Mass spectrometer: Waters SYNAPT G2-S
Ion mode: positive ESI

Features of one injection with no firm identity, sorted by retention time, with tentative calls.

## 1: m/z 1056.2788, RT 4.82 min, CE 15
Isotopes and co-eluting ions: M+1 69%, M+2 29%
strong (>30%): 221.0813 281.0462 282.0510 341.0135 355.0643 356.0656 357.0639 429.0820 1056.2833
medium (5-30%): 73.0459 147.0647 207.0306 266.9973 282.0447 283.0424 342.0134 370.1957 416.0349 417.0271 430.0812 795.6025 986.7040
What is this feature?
Reads as siloxane background ion. A better scan would help confirm this.

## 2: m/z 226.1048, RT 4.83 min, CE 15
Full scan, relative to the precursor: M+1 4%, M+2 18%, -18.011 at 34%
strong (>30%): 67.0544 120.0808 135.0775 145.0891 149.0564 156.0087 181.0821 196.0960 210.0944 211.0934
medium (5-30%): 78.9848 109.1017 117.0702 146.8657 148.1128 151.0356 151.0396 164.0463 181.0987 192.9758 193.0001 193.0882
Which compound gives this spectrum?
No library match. No formula scored well. Neutral losses: CH3NO to 181.0821.

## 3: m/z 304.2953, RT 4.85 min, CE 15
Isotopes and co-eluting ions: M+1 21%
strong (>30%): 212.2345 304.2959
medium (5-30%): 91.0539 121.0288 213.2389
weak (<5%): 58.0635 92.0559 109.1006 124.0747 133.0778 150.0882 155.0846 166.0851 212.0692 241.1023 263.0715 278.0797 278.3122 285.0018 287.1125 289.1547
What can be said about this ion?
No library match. Formula candidates: C16H38N3O2+ (score 0.17, explains 55%).

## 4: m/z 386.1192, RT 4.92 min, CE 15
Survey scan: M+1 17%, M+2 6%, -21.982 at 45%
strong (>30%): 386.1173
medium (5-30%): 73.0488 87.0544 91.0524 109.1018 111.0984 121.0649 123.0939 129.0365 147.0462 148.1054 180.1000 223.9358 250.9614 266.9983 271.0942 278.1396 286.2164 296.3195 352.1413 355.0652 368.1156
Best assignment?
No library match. No formula scored well. Low-mass fragments fit 109.1018 C8H13+, 87.0544 C3H7N2O+.

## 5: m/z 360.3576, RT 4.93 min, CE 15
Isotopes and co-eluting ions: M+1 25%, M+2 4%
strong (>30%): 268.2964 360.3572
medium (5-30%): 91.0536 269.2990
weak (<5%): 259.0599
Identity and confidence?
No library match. Formula candidates: C25H46N+ (score 0.20, explains 40%).

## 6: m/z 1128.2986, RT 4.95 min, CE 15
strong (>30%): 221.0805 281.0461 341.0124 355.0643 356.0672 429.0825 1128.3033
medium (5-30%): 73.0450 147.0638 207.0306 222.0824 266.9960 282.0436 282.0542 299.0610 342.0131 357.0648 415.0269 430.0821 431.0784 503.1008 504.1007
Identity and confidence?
Reads as siloxane background ion.

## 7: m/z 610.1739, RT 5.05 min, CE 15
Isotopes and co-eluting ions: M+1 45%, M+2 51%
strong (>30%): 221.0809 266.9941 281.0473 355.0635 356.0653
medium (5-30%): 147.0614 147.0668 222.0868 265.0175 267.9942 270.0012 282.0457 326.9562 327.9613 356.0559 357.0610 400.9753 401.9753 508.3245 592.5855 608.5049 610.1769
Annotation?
Reads as siloxane background ion.

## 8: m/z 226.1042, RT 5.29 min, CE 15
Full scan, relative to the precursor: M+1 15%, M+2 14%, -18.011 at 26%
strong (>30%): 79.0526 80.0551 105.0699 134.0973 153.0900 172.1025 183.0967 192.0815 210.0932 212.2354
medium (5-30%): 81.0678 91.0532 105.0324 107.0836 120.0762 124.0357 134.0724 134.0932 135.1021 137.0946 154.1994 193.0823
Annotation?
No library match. No formula scored well. Neutral losses: HNCO to 183.0967.
